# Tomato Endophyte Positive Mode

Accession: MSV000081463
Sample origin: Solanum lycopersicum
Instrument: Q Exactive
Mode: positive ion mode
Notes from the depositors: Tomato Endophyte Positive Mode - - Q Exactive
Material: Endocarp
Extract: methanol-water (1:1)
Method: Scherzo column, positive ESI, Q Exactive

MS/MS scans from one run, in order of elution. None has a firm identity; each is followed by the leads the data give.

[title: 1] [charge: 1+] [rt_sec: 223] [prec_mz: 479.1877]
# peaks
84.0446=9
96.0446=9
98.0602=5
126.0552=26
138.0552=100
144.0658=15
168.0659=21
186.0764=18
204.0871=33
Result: Likely (NAG)(NAM)-None, CC(=O)NC1C(OC2C(CO)OC(O)C(NC(C)=O)C2OC(C)C(=O)O)OC(CO)C(O)C1O or a close isomer (C19H32N2O13, [M+H-H2O]+). Class: Organooxygen compounds. (p = 0.82).
Assigned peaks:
204.0871 C8H14NO5+
186.0764 C8H12NO4+
168.0659 C8H10NO3+
144.0658 C6H10NO3+
138.0552 C7H8NO2+
126.0552 C6H8NO2+
98.0602 C5H8NO+
96.0446 C5H6NO+
84.0446 C4H6NO+
Structure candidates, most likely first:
0.24 (NAG)(NAM)-None, CC(=O)NC1C(OC2C(CO)OC(O)C(NC(C)=O)C2OC(C)C(=O)O)OC(CO)C(O)C1O as [M+H-H2O]+
0.07 (NAG)(anNAM)-None, CC(=O)NC1C(OC2C3COC(O3)C(NC(C)=O)C2OC(C)C(=O)O)OC(CO)C(O)C1O as [M+H]+
0.07 beta-MurNAc-(1->4)-GlcpNAc, CC(=O)NC1C(O)OC(CO)C(OC2OC(CO)C(O)C(OC(C)C(=O)O)C2NC(C)=O)C1O as [M+H-H2O]+
0.03 CC(=O)NC1C(OC(=O)C(C)OC2C(O)C(CO)OC(O)C2NC(C)=O)OC(CO)C(O)C1O as [M+H-H2O]+
0.59 none of these

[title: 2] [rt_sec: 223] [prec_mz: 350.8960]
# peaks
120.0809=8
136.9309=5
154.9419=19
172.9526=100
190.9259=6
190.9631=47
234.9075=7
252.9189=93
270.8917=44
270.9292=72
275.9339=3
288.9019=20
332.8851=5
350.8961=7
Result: Reads as inorganic or metal-containing ion. (p = 0.80)

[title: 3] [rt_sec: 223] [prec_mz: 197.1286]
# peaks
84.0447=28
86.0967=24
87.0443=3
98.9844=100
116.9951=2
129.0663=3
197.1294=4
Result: The ion is C10H17N2O2+. Possibly formed in the source. Some main peaks are unassigned, so the spectrum may be mixed.

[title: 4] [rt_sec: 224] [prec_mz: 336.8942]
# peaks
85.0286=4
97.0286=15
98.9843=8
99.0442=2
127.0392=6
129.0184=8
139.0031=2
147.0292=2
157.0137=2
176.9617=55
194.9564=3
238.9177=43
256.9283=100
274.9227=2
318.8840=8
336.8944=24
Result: Reads as inorganic or metal-containing ion. (p = 0.80)

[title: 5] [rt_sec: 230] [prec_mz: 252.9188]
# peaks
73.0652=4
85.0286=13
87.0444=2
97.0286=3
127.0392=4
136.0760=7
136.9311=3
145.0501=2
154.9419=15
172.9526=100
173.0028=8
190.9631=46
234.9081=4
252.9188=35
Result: Reads as inorganic or metal-containing ion. (p = 0.80)

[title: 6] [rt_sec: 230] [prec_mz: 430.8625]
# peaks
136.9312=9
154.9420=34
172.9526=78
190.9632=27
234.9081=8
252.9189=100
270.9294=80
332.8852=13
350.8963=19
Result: Reads as inorganic or metal-containing ion. (p = 0.80)

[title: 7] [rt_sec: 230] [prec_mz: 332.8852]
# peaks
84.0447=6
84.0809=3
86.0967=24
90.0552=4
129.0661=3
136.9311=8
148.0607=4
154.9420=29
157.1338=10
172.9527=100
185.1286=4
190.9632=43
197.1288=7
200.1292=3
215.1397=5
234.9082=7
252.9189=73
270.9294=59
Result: Reads as inorganic or metal-containing ion. (p = 0.80)

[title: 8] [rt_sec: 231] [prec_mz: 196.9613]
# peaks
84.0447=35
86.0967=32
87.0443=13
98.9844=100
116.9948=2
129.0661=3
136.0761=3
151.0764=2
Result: The ion at 98.9844 would be the monomer if this is a proton-bound dimer. Losses from the precursor: H3PO4 to 98.9844. No confident formula. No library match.

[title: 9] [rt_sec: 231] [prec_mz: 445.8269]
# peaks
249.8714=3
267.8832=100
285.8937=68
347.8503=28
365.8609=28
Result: Reads as inorganic or metal-containing ion. (p = 0.80)

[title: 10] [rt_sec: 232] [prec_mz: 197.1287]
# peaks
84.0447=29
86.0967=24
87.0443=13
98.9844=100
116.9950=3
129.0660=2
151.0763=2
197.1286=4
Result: The ion is C10H17N2O2+. Possibly formed in the source. Some main peaks are unassigned, so the spectrum may be mixed.

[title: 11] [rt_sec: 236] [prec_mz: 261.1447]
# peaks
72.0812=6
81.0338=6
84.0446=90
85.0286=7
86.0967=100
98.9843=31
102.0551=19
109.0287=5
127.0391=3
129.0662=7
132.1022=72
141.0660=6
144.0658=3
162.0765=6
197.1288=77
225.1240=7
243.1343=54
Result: [M+H]+ of C11H20N2O5; a weak lead is Glu-Leu, CC(C)CC(NC(=O)C(N)CCC(=O)O)C(=O)O or something close to it. Class: Carboxylic acids and derivatives. (p = 0.52).
Assigned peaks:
243.1343 C11H19N2O4+
225.1240 C11H17N2O3+
197.1288 C10H17N2O2+
162.0765 C6H12NO4+
141.0660 C6H9N2O2+
132.1022 C6H14NO2+
129.0662 C5H9N2O2+
109.0287 C6H5O2+
102.0551 C4H8NO2+
86.0967 C5H12N+
85.0286 C4H5O2+
84.0446 C4H6NO+
81.0338 C5H5O+
72.0812 C4H10N+
Structure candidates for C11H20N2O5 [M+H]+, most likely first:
0.41 Glu-Leu, CC(C)CC(NC(=O)C(N)CCC(=O)O)C(=O)O
0.59 none of these

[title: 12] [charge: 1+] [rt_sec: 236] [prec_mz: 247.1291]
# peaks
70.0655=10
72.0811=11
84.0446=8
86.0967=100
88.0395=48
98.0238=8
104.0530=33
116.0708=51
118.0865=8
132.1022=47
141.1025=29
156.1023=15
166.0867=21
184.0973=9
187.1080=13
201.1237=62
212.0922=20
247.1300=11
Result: [M+H]+ of C10H18N2O5; a weak lead is Asp-Ile, CCC(C)C(NC(=O)C(N)CC(=O)O)C(=O)O or something close to it. Class: Carboxylic acids and derivatives. (p = 0.63).
Assigned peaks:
247.1300 C10H19N2O5+ precursor
212.0922 C10H14NO4+
201.1237 C9H17N2O3+
187.1080 C8H15N2O3+
184.0973 C9H14NO3+
166.0867 C9H12NO2+
156.1023 C8H14NO2+
141.1025 C7H13N2O+
132.1022 C6H14NO2+
118.0865 C5H12NO2+
116.0708 C5H10NO2+
98.0238 C4H4NO2+
88.0395 C3H6NO2+
86.0967 C5H12N+
84.0446 C4H6NO+
72.0811 C4H10N+
70.0655 C4H8N+
Structure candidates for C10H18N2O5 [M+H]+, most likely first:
0.63 Asp-Ile, CCC(C)C(NC(=O)C(N)CC(=O)O)C(=O)O
0.11 aspartylleucine, CC(C)CC(NC(=O)C(N)CC(=O)O)C(=O)O
0.26 none of these

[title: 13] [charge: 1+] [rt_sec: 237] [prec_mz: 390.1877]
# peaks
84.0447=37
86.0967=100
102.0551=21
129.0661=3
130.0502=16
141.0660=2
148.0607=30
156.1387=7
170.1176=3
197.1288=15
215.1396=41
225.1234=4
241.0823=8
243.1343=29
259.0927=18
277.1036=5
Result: [M+H]+ of C16H27N3O8; a weak lead is Glu-Leu-Glu, CC(C)CC(NC(=O)C(N)CCC(=O)O)C(=O)NC(CCC(=O)O)C(=O)O or something close to it. Class: Polypeptides. (p = 0.62).
Assigned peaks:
277.1036 C10H17N2O7+
259.0927 C10H15N2O6+
243.1343 C11H19N2O4+
241.0823 C10H13N2O5+
215.1396 C10H19N2O3+
197.1288 C10H17N2O2+
156.1387 C9H18NO+
148.0607 C5H10NO4+
130.0502 C5H8NO3+
102.0551 C4H8NO2+
86.0967 C5H12N+
84.0447 C4H6NO+
Structure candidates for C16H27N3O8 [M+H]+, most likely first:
0.62 Glu-Leu-Glu, CC(C)CC(NC(=O)C(N)CCC(=O)O)C(=O)NC(CCC(=O)O)C(=O)O
0.04 Glu-Ile-Glu, CCC(C)C(NC(=O)C(N)CCC(=O)O)C(=O)NC(CCC(=O)O)C(=O)O
0.34 none of these

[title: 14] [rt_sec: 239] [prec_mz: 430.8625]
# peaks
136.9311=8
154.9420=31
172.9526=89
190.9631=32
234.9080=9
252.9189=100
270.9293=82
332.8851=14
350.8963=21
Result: Reads as inorganic or metal-containing ion. (p = 0.80)

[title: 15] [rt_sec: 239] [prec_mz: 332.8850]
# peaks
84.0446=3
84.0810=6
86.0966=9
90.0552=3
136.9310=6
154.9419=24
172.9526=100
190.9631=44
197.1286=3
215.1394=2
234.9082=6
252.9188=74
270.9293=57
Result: Reads as inorganic or metal-containing ion. (p = 0.80)
